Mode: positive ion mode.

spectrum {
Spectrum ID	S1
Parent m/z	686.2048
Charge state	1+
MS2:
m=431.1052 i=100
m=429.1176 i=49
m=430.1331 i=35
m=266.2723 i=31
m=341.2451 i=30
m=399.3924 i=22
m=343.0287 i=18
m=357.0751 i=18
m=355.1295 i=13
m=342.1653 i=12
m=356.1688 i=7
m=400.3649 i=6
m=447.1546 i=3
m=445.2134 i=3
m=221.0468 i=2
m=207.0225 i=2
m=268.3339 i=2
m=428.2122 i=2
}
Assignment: Reads as siloxane background ion. A better scan would help confirm this. RT = 22.0 min

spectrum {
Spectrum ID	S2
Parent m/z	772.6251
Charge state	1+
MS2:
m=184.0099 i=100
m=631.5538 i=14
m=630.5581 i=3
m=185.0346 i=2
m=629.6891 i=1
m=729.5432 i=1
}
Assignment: Tentative composition C44H87NO7P+. Some main peaks are unassigned, so the spectrum may be mixed. RT = 22.0 min

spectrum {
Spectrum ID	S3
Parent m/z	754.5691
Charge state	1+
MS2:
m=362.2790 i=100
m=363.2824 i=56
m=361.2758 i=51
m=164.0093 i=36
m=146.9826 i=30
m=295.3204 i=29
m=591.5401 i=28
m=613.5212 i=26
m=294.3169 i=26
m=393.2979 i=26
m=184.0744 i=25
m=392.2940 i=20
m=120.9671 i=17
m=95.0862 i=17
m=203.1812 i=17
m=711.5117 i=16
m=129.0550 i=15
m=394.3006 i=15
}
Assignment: Fragments with one fitting formula: 129.0550 C6H9O3+, 95.0862 C7H11+. No formula scored well. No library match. RT = 22.1 min

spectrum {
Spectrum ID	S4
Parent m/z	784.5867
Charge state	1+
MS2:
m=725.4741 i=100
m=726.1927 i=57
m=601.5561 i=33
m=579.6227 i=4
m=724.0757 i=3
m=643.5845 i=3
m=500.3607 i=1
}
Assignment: Tentative composition C42H84NNaO8P+. A better scan would help confirm this. Some main peaks are unassigned, so the spectrum may be mixed. RT = 22.2 min

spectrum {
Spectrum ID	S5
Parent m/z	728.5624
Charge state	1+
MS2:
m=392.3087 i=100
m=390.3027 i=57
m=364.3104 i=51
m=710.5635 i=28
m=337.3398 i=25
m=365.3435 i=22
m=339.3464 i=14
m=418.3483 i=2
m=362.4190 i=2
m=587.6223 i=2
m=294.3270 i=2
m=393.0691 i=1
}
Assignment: Tentative composition C41H79NO7P+. Class: Glycerophospholipids. RT = 22.3 min.
Peak formulas, by exact mass: 390.3027 C24H40NO3+; 365.3435 C24H45O2+

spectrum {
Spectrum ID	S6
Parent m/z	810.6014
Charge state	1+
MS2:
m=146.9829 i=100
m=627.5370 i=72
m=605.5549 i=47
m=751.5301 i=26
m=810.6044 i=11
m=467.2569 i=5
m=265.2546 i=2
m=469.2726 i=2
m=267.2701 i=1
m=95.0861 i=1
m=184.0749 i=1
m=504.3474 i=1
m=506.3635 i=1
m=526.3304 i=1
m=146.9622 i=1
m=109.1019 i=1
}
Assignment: Tentative composition C44H86NNaO8P+. A better scan would help confirm this. RT = 22.3 min.
Peak formulas, by exact mass: 810.6044 C44H86NNaO8P+ (precursor); 751.5301 C41H77NaO8P+ (loss of C3H9N); 605.5549 C39H73O4+; 467.2569 C23H41NaO6P+; 146.9829 C2H5NaO4P+

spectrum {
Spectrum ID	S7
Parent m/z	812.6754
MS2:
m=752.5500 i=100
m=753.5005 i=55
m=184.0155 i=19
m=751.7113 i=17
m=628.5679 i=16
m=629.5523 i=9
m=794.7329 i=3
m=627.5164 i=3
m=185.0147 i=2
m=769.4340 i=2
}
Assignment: Tentative composition C47H92N2O6P+. The selected precursor is its M+1 isotope peak. RT = 22.4 min

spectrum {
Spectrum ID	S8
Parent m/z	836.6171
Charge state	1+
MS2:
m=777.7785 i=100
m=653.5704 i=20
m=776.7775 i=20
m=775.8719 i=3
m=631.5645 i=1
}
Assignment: Tentative composition C46H88NNaO8P+. A better scan would help confirm this. Some main peaks are unassigned, so the spectrum may be mixed. RT = 22.4 min

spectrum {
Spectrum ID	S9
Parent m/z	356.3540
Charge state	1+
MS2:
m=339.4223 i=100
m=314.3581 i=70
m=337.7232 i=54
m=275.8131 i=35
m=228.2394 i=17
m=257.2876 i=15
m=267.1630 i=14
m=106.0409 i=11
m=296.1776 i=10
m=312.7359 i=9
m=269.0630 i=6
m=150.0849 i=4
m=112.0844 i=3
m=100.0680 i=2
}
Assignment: Tentative composition C22H46NO2+. Some main peaks are unassigned, so the spectrum may be mixed. RT = 22.5 min

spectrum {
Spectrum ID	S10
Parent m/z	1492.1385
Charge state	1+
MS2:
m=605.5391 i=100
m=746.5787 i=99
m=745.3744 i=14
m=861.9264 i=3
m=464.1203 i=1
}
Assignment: Tentative composition C82H161N2O16P2+. This ion alone may not settle the call. Some main peaks are unassigned, so the spectrum may be mixed. RT = 22.5 min

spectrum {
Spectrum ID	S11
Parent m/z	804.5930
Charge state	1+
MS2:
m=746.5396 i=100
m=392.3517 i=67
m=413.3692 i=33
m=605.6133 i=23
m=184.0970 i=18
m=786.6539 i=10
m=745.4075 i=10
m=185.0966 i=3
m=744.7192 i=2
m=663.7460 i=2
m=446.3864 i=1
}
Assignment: Ion formula C47H83NO7P+; adduct and structure open. A better scan would help confirm this. RT = 22.5 min

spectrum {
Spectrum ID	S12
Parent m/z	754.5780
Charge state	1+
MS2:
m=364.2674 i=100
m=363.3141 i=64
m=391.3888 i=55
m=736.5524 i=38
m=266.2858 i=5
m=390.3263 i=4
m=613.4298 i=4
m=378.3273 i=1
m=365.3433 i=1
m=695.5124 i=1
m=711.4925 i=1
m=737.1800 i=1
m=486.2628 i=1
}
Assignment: Tentative composition C43H81NO7P+. A better scan would help confirm this. RT = 22.6 min

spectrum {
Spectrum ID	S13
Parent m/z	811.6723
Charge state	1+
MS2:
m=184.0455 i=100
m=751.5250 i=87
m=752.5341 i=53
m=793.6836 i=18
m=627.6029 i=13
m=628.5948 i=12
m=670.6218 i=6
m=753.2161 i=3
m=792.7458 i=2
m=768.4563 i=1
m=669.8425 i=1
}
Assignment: Tentative composition C47H92N2O6P+. A better scan would help confirm this. Some main peaks are unassigned, so the spectrum may be mixed. RT = 22.6 min

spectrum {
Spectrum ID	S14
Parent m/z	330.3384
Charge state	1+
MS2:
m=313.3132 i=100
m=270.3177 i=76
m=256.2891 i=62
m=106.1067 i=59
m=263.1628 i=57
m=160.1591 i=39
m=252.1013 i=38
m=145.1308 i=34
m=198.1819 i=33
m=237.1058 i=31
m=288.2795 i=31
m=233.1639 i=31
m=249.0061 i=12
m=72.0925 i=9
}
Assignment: Ion formula C20H44NO2+; adduct and structure open. Some main peaks are unassigned, so the spectrum may be mixed. RT = 22.7 min

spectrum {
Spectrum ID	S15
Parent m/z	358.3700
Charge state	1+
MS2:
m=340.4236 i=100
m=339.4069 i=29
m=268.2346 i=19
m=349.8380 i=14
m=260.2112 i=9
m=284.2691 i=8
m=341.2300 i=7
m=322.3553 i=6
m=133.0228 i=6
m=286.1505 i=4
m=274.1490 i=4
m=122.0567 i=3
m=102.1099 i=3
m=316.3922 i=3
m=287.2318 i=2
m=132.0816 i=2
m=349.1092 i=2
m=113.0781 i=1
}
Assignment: Tentative composition C22H48NO2+. Some main peaks are unassigned, so the spectrum may be mixed. RT = 22.8 min

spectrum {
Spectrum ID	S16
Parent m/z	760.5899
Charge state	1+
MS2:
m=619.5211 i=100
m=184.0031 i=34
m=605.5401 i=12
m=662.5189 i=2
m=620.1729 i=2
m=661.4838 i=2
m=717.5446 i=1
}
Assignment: Tentative composition C42H83NO8P+. RT = 22.8 min.
Peak formulas, by exact mass: 619.5211 C38H69NO5+•

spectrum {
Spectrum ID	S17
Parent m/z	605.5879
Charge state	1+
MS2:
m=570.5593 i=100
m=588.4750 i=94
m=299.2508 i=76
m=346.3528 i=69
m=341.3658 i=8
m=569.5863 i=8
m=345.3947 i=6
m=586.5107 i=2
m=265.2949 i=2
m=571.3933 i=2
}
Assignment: Reads as inorganic or metal-containing ion. A better scan would help confirm this. RT = 22.9 min

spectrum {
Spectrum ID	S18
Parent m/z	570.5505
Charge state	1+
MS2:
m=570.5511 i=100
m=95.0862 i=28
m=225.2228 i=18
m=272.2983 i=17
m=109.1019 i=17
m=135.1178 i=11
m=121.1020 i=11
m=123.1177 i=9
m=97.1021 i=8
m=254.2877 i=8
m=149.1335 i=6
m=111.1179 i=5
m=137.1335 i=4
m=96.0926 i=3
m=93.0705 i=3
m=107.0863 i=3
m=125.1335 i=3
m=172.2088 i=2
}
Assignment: Tentative composition C35H72NO4+. A better scan would help confirm this. RT = 22.9 min.
Peak formulas, by exact mass: 570.5511 C35H72NO4+ (precursor); 225.2228 C15H29O+; 149.1335 C11H17+; 137.1335 C10H17+; 135.1178 C10H15+; 125.1335 C9H17+; 123.1177 C9H15+; 121.1020 C9H13+; 111.1179 C8H15+; 109.1019 C8H13+; 107.0863 C8H11+; 97.1021 C7H13+; 95.0862 C7H11+; 93.0705 C7H9+

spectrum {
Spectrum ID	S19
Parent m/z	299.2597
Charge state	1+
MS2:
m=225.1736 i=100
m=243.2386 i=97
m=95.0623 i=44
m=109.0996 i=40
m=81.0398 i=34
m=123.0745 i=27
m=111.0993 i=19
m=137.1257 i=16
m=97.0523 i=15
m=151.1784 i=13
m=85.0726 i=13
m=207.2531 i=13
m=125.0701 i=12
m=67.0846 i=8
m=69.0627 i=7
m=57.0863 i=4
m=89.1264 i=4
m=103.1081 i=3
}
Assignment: Ion formula C18H35O3+; adduct and structure open. A better scan would help confirm this. Some main peaks are unassigned, so the spectrum may be mixed. RT = 22.9 min

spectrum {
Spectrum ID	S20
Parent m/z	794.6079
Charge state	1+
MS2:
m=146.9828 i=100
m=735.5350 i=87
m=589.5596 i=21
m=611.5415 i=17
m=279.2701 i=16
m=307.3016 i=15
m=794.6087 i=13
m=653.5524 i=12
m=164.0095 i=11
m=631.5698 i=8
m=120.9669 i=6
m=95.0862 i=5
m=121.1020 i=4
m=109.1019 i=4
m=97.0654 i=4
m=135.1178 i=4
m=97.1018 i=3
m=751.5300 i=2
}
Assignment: Tentatively the lipid PC O-36:2 (C44H86NO7P, [M+Na]+). RT = 22.9 min.
Peak formulas, by exact mass: 794.6087 C44H86NNaO7P+ (precursor); 735.5350 C41H77NaO7P+ (loss of C3H9N); 631.5698 C41H75O4+ (loss of C3H11NNaO3P); 589.5596 C39H73O3+; 307.3016 C21H39O+; 279.2701 C19H35O+; 164.0095 C2H8NNaO4P+; 146.9828 C2H5NaO4P+; 121.1020 C9H13+; 109.1019 C8H13+; 95.0862 C7H11+

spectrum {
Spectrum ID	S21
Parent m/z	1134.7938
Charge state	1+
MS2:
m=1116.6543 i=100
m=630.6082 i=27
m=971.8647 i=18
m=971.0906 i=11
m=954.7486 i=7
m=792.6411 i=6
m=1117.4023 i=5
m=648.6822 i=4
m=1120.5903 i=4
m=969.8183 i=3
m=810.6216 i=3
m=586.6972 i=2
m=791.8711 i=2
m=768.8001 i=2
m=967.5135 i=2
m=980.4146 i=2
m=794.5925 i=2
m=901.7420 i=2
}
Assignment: Tentative composition C60H112NO18+. A better scan would help confirm this. RT = 22.9 min

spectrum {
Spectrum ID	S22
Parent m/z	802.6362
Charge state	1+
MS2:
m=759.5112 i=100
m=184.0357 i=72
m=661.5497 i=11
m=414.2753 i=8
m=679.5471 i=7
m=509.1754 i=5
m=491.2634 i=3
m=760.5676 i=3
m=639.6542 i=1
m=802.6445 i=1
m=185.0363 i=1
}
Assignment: Tentative composition C45H89NO8P+. Some main peaks are unassigned, so the spectrum may be mixed. RT = 23.0 min

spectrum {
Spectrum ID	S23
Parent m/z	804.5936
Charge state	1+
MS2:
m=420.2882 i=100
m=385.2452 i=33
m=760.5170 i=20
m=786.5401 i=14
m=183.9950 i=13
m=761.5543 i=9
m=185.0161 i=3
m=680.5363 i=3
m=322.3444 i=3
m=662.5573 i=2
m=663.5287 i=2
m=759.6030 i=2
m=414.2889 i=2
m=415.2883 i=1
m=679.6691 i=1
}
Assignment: Ion formula C47H83NO7P+; adduct and structure open. A better scan would help confirm this. RT = 23.0 min

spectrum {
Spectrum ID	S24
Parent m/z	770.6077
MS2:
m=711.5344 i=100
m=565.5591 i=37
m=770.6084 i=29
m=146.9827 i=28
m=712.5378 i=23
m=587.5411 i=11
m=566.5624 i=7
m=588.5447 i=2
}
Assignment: Ion C42H86NNaO7P+, likely [M+Na]+ of C42H86NO7P; structure open. Class: Glycerophospholipids. RT = 23.0 min.
Peak formulas, by exact mass: 770.6084 C42H86NNaO7P+ (precursor); 711.5344 C39H77NaO7P+ (loss of C3H9N); 587.5411 C37H72NaO3+ (loss of C5H14NO4P); 565.5591 C37H73O3+; 146.9827 C2H5NaO4P+

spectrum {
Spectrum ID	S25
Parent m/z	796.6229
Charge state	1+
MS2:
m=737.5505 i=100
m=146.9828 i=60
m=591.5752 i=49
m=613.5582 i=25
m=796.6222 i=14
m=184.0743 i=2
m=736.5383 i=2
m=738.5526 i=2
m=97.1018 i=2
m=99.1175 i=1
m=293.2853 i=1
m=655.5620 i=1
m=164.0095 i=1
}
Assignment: Tentative composition C44H88NNaO7P+. Class: Glycerophospholipids. RT = 23.0 min.
Peak formulas, by exact mass: 796.6222 C44H88NNaO7P+ (precursor); 737.5505 C41H79NaO7P+ (loss of C3H9N); 591.5752 C39H75O3+; 146.9828 C2H5NaO4P+

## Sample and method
Organism or sample type: Homo sapiens
MS platform: LTQ Orbitrap Velos
Study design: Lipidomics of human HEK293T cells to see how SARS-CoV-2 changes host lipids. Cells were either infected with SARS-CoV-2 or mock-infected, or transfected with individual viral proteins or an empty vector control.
Sample metadata: strain: HEK293T; material: cells; time: 48 h; treatment: viral protein NSP1 plasmid
Dataset: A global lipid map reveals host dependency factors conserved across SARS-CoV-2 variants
